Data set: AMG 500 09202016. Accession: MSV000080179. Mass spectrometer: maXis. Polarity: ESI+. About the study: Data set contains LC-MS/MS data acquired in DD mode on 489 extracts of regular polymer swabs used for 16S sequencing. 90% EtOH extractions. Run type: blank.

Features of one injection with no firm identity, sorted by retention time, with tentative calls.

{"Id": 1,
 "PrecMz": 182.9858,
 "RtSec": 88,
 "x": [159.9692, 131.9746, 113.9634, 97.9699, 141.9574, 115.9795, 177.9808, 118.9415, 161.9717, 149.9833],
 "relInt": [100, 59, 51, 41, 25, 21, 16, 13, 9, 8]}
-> Reads as inorganic or metal-containing ion. Confidence 0.80.

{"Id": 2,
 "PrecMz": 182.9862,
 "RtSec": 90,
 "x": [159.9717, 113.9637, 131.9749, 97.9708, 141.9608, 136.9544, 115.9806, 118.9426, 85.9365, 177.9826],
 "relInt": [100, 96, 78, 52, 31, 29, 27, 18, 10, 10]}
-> Reads as inorganic or metal-containing ion. Confidence 0.80.

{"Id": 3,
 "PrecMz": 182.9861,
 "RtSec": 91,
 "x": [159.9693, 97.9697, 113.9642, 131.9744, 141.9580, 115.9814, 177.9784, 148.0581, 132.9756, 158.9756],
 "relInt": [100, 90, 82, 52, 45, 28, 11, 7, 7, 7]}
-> Reads as inorganic or metal-containing ion. Confidence 0.80.

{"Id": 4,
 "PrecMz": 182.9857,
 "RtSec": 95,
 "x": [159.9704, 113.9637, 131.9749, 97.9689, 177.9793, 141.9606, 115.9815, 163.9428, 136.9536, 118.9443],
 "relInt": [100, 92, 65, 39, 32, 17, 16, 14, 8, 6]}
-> Reads as inorganic or metal-containing ion. Confidence 0.80.

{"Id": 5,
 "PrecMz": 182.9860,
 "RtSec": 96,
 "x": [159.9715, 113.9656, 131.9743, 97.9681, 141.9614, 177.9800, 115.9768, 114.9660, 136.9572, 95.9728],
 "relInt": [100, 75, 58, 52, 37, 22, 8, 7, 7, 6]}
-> Reads as inorganic or metal-containing ion. Confidence 0.80.

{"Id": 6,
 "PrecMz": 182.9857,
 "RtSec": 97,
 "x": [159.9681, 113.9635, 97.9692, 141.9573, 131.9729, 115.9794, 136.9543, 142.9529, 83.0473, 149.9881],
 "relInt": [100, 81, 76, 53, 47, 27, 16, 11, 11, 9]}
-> Reads as inorganic or metal-containing ion. Confidence 0.80.

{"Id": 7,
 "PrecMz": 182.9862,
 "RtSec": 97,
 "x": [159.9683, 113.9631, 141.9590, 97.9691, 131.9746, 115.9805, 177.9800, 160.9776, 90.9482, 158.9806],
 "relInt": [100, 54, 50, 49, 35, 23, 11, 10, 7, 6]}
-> Reads as inorganic or metal-containing ion. Confidence 0.80.

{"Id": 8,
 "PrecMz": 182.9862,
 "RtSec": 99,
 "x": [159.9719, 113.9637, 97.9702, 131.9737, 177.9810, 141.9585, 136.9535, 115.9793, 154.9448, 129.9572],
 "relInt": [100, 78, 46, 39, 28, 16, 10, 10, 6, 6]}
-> Reads as inorganic or metal-containing ion. Confidence 0.80.

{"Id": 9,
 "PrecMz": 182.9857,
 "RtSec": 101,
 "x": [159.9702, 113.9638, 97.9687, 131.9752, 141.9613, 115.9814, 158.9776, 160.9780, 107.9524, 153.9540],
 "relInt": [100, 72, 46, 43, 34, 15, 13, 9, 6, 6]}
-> Reads as inorganic or metal-containing ion. Confidence 0.80.

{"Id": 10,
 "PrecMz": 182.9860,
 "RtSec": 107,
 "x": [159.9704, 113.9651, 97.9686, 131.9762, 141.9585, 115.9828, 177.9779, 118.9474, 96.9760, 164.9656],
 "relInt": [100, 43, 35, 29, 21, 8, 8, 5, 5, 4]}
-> Reads as inorganic or metal-containing ion. Confidence 0.80.

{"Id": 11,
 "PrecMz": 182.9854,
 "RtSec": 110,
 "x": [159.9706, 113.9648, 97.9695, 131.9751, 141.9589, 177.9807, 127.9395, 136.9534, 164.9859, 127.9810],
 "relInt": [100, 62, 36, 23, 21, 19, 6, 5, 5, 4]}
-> Reads as inorganic or metal-containing ion. Confidence 0.80.

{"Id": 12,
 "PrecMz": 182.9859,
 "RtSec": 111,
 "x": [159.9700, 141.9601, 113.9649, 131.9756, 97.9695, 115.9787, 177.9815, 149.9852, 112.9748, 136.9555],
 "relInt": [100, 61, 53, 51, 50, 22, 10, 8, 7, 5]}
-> Reads as inorganic or metal-containing ion. Confidence 0.80.

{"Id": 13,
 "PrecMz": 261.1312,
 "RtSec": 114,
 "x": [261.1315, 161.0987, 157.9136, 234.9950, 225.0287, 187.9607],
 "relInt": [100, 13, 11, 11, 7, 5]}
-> Tentative composition C10H22NaO6+. Another ion of the same compound would help confirm this.

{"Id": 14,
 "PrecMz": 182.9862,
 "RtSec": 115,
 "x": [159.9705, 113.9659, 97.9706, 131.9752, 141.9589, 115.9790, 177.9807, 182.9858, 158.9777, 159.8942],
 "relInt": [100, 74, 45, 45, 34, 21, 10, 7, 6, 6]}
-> Reads as inorganic or metal-containing ion. Confidence 0.80.

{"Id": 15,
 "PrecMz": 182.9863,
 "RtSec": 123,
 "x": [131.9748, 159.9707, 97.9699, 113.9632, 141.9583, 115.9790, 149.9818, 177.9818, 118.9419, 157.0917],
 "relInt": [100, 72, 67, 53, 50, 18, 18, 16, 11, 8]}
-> Reads as inorganic or metal-containing ion. Confidence 0.80.

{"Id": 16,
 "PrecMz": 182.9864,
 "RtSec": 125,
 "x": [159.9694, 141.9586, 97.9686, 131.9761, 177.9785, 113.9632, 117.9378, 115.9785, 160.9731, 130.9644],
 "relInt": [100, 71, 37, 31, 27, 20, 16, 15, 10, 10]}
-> Reads as inorganic or metal-containing ion. Confidence 0.80.

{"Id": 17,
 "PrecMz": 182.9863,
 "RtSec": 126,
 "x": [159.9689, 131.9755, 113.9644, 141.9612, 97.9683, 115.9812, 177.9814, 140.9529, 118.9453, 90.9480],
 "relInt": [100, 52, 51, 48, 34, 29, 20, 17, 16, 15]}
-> Reads as inorganic or metal-containing ion. Confidence 0.80.

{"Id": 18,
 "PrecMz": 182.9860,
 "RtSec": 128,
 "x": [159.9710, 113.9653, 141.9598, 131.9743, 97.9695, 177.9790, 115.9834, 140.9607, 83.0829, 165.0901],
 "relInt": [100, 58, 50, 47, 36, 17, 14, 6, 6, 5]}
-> Reads as inorganic or metal-containing ion. Confidence 0.80.

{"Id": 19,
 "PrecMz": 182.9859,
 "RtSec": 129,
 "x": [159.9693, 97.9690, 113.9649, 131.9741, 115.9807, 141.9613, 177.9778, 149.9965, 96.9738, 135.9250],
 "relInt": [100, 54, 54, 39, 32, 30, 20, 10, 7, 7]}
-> Reads as inorganic or metal-containing ion. Confidence 0.80.

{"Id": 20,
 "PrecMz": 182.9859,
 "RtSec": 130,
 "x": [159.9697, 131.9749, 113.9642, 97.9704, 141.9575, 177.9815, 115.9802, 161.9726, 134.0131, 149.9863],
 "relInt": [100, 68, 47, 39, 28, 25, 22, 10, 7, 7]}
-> Reads as inorganic or metal-containing ion. Confidence 0.80.

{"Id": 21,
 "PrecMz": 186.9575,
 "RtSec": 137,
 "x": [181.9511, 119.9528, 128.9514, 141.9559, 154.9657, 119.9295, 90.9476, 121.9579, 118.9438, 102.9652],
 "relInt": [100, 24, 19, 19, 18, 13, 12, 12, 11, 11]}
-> Reads as inorganic or metal-containing ion. This scan alone may not settle the call. Confidence 0.71.

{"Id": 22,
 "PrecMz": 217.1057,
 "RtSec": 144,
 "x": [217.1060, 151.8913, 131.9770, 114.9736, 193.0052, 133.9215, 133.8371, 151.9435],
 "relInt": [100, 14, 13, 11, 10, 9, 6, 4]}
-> Tentative composition C10H17O5+. This scan alone may not settle the call.

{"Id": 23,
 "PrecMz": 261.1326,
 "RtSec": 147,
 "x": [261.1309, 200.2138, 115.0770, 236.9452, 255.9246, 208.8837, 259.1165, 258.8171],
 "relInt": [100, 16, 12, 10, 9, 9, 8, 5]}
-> Tentative composition C12H21O6+. Another ion of the same compound would help confirm this.

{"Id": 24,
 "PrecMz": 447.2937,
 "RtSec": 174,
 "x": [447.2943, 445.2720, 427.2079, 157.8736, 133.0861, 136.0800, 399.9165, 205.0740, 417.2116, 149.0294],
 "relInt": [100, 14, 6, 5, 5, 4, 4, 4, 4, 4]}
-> Tentative composition C21H44NaO8+. Another ion of the same compound would help confirm this.

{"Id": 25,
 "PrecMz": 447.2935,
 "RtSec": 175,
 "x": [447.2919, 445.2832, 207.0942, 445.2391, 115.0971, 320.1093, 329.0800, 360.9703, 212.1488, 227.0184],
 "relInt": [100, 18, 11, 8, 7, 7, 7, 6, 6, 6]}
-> Tentative composition C21H44NaO8+. Another ion of the same compound would help confirm this.

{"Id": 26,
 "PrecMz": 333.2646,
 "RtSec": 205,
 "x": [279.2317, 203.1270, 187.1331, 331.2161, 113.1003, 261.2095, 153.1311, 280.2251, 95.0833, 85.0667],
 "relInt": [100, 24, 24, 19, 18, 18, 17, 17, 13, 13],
 "ion": ["C18H31O2+ (3 H2O lost)", "C10H19O4+", "C10H19O3+", "", "", "", "", "", "", ""]}
-> Tentative composition C18H37O5+. This scan alone may not settle the call. Confidence 0.78.
Ranked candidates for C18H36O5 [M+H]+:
  Isophloionolic acid, O=C(O)CCCCCCCC(O)C(O)CCCCCCCCO: 0.11
  9,10,13-trihydroxystearic acid, CCCCCC(O)CCC(O)C(O)CCCCCCCC(=O)O: 0.06
  9,10,12-trihydroxyoctadecanoic acid, CCCCCCC(O)CC(O)C(O)CCCCCCCC(=O)O: 0.04
  something else: 0.79

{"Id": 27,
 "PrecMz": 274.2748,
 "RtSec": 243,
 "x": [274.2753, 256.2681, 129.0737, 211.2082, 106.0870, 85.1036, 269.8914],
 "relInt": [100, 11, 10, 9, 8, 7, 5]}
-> C16H36NO2+; most likely C16H35NO2 as [M+H]+. No structure assigned.

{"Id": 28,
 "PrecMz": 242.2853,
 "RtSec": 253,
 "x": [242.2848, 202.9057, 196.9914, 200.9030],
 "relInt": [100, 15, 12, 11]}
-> Tentative composition C16H36N+.

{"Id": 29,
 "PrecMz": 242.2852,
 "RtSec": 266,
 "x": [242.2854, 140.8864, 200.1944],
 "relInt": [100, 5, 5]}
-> Tentative composition C16H36N+. This scan alone may not settle the call.

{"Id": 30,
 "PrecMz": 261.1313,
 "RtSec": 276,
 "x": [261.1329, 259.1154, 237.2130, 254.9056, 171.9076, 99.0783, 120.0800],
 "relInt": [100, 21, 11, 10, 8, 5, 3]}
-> Precursor loses C6H10O5 to 99.0783. Formula: undetermined. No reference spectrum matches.
